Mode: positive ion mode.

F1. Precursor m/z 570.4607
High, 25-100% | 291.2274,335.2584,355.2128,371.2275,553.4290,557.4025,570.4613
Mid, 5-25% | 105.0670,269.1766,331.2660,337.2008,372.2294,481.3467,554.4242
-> Tentative composition C29H64NO9+. This scan alone may not settle the call. RT 1692 s.

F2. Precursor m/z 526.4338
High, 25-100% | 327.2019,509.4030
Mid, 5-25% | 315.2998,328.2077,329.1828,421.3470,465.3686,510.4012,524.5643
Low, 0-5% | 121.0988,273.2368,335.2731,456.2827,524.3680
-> Ion C27H60NO8+, likely [M+NH4]+ of C27H56O8; structure open. Class: Organooxygen compounds. RT 1659 s.
Peak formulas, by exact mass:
327.2019 C14H31O8+
421.3470 C23H49O6+
509.4030 C27H57O8+ (loss of NH3)
510.4012 C26H56NO8+ (loss of CH4)
Chance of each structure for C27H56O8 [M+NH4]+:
CCCCCCCCCCCCCOCCOCCOCCOCCOCCOCCOCCO 14%
CC(C)CCCCCCCCCCOCCOCCOCCOCCOCCOCCOCCO 8%
not listed 78%

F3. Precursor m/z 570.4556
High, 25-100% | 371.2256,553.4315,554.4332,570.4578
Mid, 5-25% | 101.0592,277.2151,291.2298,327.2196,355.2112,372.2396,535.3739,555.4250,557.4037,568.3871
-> Tentative composition C29H64NO9+. This scan alone may not settle the call. RT 1663 s.
Peak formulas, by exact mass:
101.0592 C5H9O2+
277.2151 C18H29O2+
291.2298 C19H31O2+
371.2256 C16H35O9+
553.4315 C29H61O9+ (loss of NH3)
570.4578 C29H64NO9+ (precursor)
Chance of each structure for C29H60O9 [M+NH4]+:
CCCCCCCCCCCCCOCCOCCOCCOCCOCCOCCOCCOCCO 15%
not listed 85%

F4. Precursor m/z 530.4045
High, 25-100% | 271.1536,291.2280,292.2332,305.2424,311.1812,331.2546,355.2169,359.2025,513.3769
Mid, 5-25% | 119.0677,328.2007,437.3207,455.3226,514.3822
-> Tentative composition C29H56NO7+. This scan alone may not settle the call. RT 1671 s.

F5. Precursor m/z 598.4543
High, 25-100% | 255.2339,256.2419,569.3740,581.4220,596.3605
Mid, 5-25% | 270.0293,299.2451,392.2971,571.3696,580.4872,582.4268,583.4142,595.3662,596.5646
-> Ion formula C30H64NO10+; adduct and structure open. This scan alone may not settle the call. RT 1708 s.

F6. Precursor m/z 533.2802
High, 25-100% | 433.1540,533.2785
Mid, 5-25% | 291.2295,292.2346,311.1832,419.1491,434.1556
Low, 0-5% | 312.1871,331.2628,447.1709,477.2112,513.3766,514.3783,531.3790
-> Likely 2-Anilino-3-methyl-6-(dibutylamino)fluoran, CCCCN(CCCC)c1ccc2c(c1)Oc1cc(C)c(Nc3ccccc3)cc1C21OC(=O)c2ccccc21 or a close isomer (C35H36N2O3, [M+H]+). RT 1707 s.
Peak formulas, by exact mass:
433.1540 C28H21N2O3+
447.1709 C29H23N2O3+ (loss of C6H14)
477.2112 C31H29N2O3+ (loss of C4H8)
533.2785 C35H37N2O3+ (precursor)
Chance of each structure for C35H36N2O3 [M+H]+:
2-Anilino-3-methyl-6-(dibutylamino)fluoran, CCCCN(CCCC)c1ccc2c(c1)Oc1cc(C)c(Nc3ccccc3)cc1C21OC(=O)c2ccccc21 41%
not listed 59%

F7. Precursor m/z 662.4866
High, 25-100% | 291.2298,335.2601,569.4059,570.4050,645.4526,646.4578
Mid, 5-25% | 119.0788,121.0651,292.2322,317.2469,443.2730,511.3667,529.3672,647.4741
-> Tentative composition C35H68NO10+. RT 1658 s.
Peak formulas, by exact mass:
121.0651 C8H9O+
291.2298 C19H31O2+
317.2469 C21H33O2+
529.3672 C29H53O8+
569.4059 C32H57O8+ (loss of C3H11NO2)
645.4526 C35H65O10+ (loss of NH3)

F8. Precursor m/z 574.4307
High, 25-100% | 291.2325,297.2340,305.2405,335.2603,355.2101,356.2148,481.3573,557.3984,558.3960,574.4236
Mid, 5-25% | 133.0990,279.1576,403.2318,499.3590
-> Precursor loses NH3 to 557.3984. RT 1659 s.

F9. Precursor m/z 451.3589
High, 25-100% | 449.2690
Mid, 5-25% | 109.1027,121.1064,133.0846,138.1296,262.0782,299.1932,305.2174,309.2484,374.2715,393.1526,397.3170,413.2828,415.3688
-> Tentative composition C24H51O7+. This ion alone may not settle the call. Some main peaks are unassigned, so the spectrum may be mixed. RT 1638 s.

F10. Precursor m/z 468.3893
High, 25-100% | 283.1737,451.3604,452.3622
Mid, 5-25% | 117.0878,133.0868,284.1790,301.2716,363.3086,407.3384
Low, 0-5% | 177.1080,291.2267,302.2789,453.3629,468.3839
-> [M+NH4]+ of C24H50O7; a weak lead is Hexaethylene glycol monododecyl ether, CCCCCCCCCCCCOCCOCCOCCOCCOCCOCCO or something close to it. Class: Organooxygen compounds. RT 1637 s.
Peak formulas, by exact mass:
283.1737 C12H27O7+
363.3086 C20H43O5+
407.3384 C22H47O6+ (loss of C2H7NO)
451.3604 C24H51O7+ (loss of NH3)
468.3839 C24H54NO7+ (precursor)
Chance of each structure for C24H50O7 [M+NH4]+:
Hexaethylene glycol monododecyl ether, CCCCCCCCCCCCOCCOCCOCCOCCOCCOCCO 68%
not listed 32%

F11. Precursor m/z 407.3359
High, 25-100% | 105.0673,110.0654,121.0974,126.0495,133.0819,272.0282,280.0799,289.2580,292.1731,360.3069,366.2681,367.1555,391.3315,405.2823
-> Ion formula C22H47O6+; adduct and structure open. This ion alone may not settle the call. Some main peaks are unassigned, so the spectrum may be mixed. RT 1642 s.

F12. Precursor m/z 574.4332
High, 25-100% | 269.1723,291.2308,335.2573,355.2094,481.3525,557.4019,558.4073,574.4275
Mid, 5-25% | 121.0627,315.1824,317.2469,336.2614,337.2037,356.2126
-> Tentative composition C31H60NO8+. RT 1679 s.
Peak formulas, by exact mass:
121.0627 C8H9O+
269.1723 C15H25O4+
291.2308 C19H31O2+
481.3525 C28H49O6+ (loss of C3H11NO2)
557.4019 C31H57O8+ (loss of NH3)
574.4275 C31H60NO8+ (precursor)

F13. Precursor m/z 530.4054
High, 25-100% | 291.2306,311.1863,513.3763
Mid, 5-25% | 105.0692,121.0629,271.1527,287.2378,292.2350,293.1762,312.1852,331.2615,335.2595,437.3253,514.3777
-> Tentative composition C29H56NO7+. RT 1692 s.
Peak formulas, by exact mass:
105.0692 C8H9+
121.0629 C8H9O+
271.1527 C14H23O5+
287.2378 C20H31O+
291.2306 C19H31O2+
437.3253 C26H45O5+ (loss of C3H11NO2)
513.3763 C29H53O7+ (loss of NH3)

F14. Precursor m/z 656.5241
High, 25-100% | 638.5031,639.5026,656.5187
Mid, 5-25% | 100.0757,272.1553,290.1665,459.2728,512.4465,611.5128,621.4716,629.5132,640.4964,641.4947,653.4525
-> Precursor loses HCN to 629.5132. RT 1701 s.

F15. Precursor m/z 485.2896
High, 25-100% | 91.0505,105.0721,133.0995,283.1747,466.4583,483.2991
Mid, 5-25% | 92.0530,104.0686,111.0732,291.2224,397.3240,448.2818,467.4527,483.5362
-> Tentative composition C29H41O6+. Some main peaks are unassigned, so the spectrum may be mixed. RT 1644 s.

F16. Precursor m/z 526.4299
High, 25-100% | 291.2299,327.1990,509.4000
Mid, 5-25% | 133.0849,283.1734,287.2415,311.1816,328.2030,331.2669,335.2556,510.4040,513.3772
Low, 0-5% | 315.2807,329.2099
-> Tentative composition C27H60NO8+. RT 1698 s.
Peak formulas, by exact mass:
283.1734 C12H27O7+
327.1990 C14H31O8+
509.4000 C27H57O8+ (loss of NH3)
Chance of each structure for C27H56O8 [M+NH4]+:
CCCCCCCCCCCCCOCCOCCOCCOCCOCCOCCOCCO 7%
CC(C)CCCCCCCCCCOCCOCCOCCOCCOCCOCCOCCO 4%
not listed 89%

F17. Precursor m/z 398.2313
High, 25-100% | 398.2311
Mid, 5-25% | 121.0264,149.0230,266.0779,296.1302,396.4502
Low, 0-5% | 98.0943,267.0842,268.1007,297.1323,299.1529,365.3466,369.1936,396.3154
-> Ion formula C24H32NO4+; adduct and structure open. RT 1695 s.

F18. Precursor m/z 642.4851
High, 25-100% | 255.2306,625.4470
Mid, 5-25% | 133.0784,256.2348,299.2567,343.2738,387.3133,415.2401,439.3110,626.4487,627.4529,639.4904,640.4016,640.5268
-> [M+NH4]+ of C32H64O11; a weak lead is CCCCCCCCCCCCCC(=O)OCCOCCOCCOCCOCCOCCOCCOCCOCCO or something close to it. RT 1699 s.
Peak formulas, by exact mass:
255.2306 C16H31O2+
299.2567 C18H35O3+
625.4470 C32H65O11+ (loss of NH3)
Chance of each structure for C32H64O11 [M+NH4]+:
CCCCCCCCCCCCCC(=O)OCCOCCOCCOCCOCCOCCOCCOCCOCCO 59%
not listed 41%

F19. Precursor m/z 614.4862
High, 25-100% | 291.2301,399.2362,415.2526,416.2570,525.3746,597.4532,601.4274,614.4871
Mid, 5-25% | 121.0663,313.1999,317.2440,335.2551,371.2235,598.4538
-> Ion C31H68NO10+, likely [M+NH4]+ of C31H64O10; structure open. This scan alone may not settle the call. RT 1683 s.
Peak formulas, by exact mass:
291.2301 C19H31O2+
313.1999 C17H29O5+
317.2440 C21H33O2+
335.2551 C21H35O3+
371.2235 C16H35O9+
415.2526 C18H39O10+
597.4532 C31H65O10+ (loss of NH3)
614.4871 C31H68NO10+ (precursor)
Chance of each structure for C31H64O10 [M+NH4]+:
CCCCCCCCCCCCCOCCOCCOCCOCCOCCOCCOCCOCCOCCO 29%
CC(C)CCCCCCCCCCOCCOCCOCCOCCOCCOCCOCCOCCOCCO 6%
CCCCCCCCCCC(C)COCCOCCOCCOCCOCCOCCOCCOCCOCCO 5%
not listed 60%

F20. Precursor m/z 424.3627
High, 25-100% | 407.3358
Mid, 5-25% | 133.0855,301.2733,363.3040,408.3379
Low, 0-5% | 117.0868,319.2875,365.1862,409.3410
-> [M+NH4]+ of C22H46O6; a weak lead is Laureth-5, CCCCCCCCCCCCOCCOCCOCCOCCOCCO or something close to it. RT 1644 s.
Peak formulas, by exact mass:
407.3358 C22H47O6+ (loss of NH3)
Chance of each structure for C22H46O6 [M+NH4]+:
Laureth-5, CCCCCCCCCCCCOCCOCCOCCOCCOCCO 67%
CC(C)CCCCCCCCCOCCOCCOCCOCCOCCO 4%
CCCCCC(C)CCCCCOCCOCCOCCOCCOCCO 3%
CCCCCCC(C)CCCCOCCOCCOCCOCCOCCO 3%
not listed 23%

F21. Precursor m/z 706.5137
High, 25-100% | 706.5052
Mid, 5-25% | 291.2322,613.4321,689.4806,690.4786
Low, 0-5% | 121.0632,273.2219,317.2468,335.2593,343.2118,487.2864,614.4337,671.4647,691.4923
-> Tentative composition C37H72NO11+. RT 1650 s.
Peak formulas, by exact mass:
121.0632 C8H9O+
273.2219 C19H29O+
291.2322 C19H31O2+
317.2468 C21H33O2+
343.2118 C18H31O6+
613.4321 C34H61O9+ (loss of C3H11NO2)
671.4647 C37H67O10+ (loss of H2O + NH3)
689.4806 C37H69O11+ (loss of NH3)
690.4786 C36H68NO11+ (loss of CH4)
706.5052 C37H72NO11+ (precursor)

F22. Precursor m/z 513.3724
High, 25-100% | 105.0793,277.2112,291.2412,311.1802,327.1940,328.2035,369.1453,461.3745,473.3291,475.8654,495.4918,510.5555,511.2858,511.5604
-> Tentative composition C29H53O7+. This ion alone may not settle the call. Some main peaks are unassigned, so the spectrum may be mixed. RT 1693 s.

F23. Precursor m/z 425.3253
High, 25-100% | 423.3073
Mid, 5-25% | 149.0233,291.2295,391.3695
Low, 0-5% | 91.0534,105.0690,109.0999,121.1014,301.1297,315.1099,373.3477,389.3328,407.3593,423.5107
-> Candidate ion formulas, none certain: C25H45O5+ (score 0.58, explains 51%). Top candidate: [M+H]+ of C25H44O5. Under C25H45O5+: fragments: 291.2295 C19H31O2+, 149.0233 C8H5O3+. RT 1716 s.

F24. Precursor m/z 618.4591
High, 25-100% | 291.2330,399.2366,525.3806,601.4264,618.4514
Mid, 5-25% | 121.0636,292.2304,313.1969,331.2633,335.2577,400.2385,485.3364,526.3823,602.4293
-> Tentative composition C33H64NO9+. RT 1667 s.
Peak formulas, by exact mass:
121.0636 C8H9O+
291.2330 C19H31O2+
331.2633 C22H35O2+
335.2577 C21H35O3+
525.3806 C30H53O7+ (loss of C3H11NO2)
601.4264 C33H61O9+ (loss of NH3)
618.4514 C33H64NO9+ (precursor)

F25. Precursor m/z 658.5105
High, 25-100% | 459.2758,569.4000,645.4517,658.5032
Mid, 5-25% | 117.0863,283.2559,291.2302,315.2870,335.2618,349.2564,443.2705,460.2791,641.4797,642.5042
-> Ion C33H72NO11+, likely [M+NH4]+ of C33H68O11; structure open. This scan alone may not settle the call. RT 1676 s.
Peak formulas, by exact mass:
291.2302 C19H31O2+
315.2870 C19H39O3+
349.2564 C18H37O6+
459.2758 C20H43O11+
641.4797 C33H69O11+ (loss of NH3)
658.5032 C33H72NO11+ (precursor)
Chance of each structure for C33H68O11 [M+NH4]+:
C13-Alcohol-10-ethoxylate, CCCCCCCCCCCCCOCCOCCOCCOCCOCCOCCOCCOCCOCCOCCO 28%
CC(C)CCCCCCCCCCOCCOCCOCCOCCOCCOCCOCCOCCOCCOCCO 4%
not listed 68%

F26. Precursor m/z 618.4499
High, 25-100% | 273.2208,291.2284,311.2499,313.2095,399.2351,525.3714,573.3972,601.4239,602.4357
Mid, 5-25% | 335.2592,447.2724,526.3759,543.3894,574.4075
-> Precursor loses NH3 to 601.4239. Candidate ion formulas, none certain: C32H64N3O6S+ (score 0.10, explains 100%). RT 1656 s.

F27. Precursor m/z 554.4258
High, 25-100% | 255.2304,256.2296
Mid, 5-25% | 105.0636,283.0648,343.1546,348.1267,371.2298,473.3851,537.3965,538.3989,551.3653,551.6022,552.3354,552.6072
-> [M+NH4]+ of C28H56O9; a weak lead is CCCCCCCCCCCCCC(=O)OCCOCCOCCOCCOCCOCCOCCO or something close to it. Class: Fatty Acyls. This scan alone may not settle the call. RT 1714 s.
Peak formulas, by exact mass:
255.2304 C16H31O2+
371.2298 C16H35O9+
473.3851 C27H53O6+ (loss of CH7NO3)
537.3965 C28H57O9+ (loss of NH3)
Chance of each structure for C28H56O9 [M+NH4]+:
CCCCCCCCCCCCCC(=O)OCCOCCOCCOCCOCCOCCOCCO 69%
not listed 31%

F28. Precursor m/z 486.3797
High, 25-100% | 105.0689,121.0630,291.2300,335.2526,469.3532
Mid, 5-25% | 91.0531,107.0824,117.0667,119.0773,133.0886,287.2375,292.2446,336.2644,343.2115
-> Tentative composition C27H52NO6+. Some main peaks are unassigned, so the spectrum may be mixed. RT 1704 s.

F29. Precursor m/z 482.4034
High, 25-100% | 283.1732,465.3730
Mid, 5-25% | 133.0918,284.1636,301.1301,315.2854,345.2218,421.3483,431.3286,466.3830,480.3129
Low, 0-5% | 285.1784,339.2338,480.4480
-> Ion C25H56NO7+, likely [M+NH4]+ of C25H52O7; structure open. This scan alone may not settle the call. RT 1663 s.
Peak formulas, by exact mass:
283.1732 C12H27O7+
339.2338 C16H35O7+
421.3483 C23H49O6+ (loss of C2H7NO)
465.3730 C25H53O7+ (loss of NH3)
Chance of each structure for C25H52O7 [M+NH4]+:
CCCCCCCCCCCCCOCCOCCOCCOCCOCCOCCO 27%
CCCCCCCCCCCC(C)OCCOCCOCCOCCOCCOCCO (in silico) 4%
CCCCCCC(CCCCC)COCCOCCOCCOCCOCCOCCO 3%
not listed 66%

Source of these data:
Species: Bacteria (unidentified marine isolate)
Acquired on: micrOTOF-Q II
Preparation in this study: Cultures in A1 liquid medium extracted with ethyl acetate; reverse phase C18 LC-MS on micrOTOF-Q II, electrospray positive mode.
Extract: ethyl acetate
Material: bacterial culture extract
Medium: A1 liquid medium
Insecticidal activity class: C
Method: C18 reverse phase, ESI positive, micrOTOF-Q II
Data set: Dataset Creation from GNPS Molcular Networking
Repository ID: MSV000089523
